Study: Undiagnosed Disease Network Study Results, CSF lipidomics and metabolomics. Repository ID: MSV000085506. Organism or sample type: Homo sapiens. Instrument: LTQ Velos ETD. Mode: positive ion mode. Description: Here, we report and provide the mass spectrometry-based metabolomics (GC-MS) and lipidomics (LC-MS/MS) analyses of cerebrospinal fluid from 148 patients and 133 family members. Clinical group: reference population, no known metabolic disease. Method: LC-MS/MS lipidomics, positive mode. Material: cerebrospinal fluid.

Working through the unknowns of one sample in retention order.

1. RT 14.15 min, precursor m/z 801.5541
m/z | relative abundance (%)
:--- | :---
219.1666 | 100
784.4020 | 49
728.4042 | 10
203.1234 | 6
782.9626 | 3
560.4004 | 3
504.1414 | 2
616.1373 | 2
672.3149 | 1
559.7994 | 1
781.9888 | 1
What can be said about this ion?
Best ion formula, uncertain: C48H73N4O6+. This scan alone may not settle the call. Much of the strong signal is not assigned to this ion.

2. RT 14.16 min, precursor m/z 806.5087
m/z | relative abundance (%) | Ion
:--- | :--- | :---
588.3889 | 100 | C35H53N2NaO4+•
370.2120 | 40 | 
241.1978 | 6 | 
Identity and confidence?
Ion C48H69N3NaO6+, likely [M+Na]+ of C48H69N3O6; structure open. Likely class: Benzene and substituted derivatives. This scan alone may not settle the call.
Structure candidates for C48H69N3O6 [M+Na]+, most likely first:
- Irganox 3114, CC(C)(C)c1cc(Cn2c(=O)n(Cc3cc(C(C)(C)C)c(O)c(C(C)(C)C)c3)c(=O)n(Cc3cc(C(C)(C)C)c(O)c(C(C)(C)C)c3)c2=O)cc(C(C)(C)C)c1O: 30%
- not listed: 70%

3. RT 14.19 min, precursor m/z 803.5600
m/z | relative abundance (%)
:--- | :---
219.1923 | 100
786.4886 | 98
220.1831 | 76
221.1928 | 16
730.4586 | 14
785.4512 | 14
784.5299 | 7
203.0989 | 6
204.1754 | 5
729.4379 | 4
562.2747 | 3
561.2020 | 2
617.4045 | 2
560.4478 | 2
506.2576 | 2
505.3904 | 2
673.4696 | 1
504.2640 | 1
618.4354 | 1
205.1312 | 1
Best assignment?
Best ion formula, uncertain: C48H73N4O6+. What was isolated is the M+2 isotope of that ion.

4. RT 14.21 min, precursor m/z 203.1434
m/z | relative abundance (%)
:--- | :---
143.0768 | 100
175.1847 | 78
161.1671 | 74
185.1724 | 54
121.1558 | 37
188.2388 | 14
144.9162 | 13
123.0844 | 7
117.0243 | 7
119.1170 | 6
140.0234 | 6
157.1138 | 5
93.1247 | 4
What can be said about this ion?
Best ion formula, uncertain: C14H19O+. This scan alone may not settle the call.

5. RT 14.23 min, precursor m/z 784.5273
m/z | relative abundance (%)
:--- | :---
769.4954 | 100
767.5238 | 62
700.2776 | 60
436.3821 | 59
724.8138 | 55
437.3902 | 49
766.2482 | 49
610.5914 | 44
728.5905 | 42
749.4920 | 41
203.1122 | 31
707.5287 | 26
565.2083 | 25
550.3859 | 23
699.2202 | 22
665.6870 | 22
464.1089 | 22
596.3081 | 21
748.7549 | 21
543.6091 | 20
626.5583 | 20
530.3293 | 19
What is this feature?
Best ion formula, uncertain: C48H70N3O6+. This ion alone may not settle the call.

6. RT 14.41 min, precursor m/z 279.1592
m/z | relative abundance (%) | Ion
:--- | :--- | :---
149.0236 | 100 | C8H5O3+
279.1570 | 8 | C16H23O4+ (precursor)
109.1005 | 3 | 
111.0441 | 2 | 
151.0741 | 2 | 
244.0409 | 2 | 
110.0704 | 2 | 
197.9037 | 2 | 
193.1225 | 2 | 
Annotation?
Tentatively Dibutyl phthalate, CCCCOC(=O)c1ccccc1C(=O)OCCCC or a related isomer (C16H22O4, [M+H]+). Likely class: Benzene and substituted derivatives.
Structure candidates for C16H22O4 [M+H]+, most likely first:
- Dibutyl phthalate, CCCCOC(=O)c1ccccc1C(=O)OCCCC: 52%
- Diisobutyl phthalate, CC(C)COC(=O)c1ccccc1C(=O)OCC(C)C: 7%
- MEHP, CCCCC(CC)COC(=O)c1ccccc1C(=O)O: 5%
- not listed: 36%

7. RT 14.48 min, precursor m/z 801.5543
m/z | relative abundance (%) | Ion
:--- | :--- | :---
219.1458 | 100 | C8H19N4O3+
784.5211 | 46 | 
783.7554 | 15 | 
728.4202 | 8 | 
203.1541 | 6 | C13H19N2+
716.1541 | 2 | 
560.3281 | 2 | 
504.2050 | 2 | 
782.5599 | 2 | 
741.2770 | 2 | 
672.8932 | 2 | 
219.9498 | 1 | 
727.3615 | 1 | 
743.5152 | 1 | 
671.5354 | 1 | 
583.2600 | 1 | 
729.4229 | 1 | 
765.4061 | 1 | 
713.4352 | 1 | 
757.4475 | 1 | 
742.2900 | 1 | 
615.5166 | 1 | 
Annotation?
[M+NH4]+ of C48H69N3O6; best candidate, uncertain: Irganox 3114, CC(C)(C)c1cc(Cn2c(=O)n(Cc3cc(C(C)(C)C)c(O)c(C(C)(C)C)c3)c(=O)n(Cc3cc(C(C)(C)C)c(O)c(C(C)(C)C)c3)c2=O)cc(C(C)(C)C)c1O. This scan alone may not settle the call.
Structure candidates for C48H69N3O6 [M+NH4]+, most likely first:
- Irganox 3114, CC(C)(C)c1cc(Cn2c(=O)n(Cc3cc(C(C)(C)C)c(O)c(C(C)(C)C)c3)c(=O)n(Cc3cc(C(C)(C)C)c(O)c(C(C)(C)C)c3)c2=O)cc(C(C)(C)C)c1O: 55%
- not listed: 45%

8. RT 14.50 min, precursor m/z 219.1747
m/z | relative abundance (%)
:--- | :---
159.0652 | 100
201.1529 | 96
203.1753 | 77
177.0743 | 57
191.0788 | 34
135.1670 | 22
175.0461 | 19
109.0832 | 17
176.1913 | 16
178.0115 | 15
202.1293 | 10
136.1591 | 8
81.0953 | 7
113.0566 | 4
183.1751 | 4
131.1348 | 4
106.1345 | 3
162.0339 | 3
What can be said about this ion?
Best ion formula, uncertain: C15H23O+. This scan alone may not settle the call.
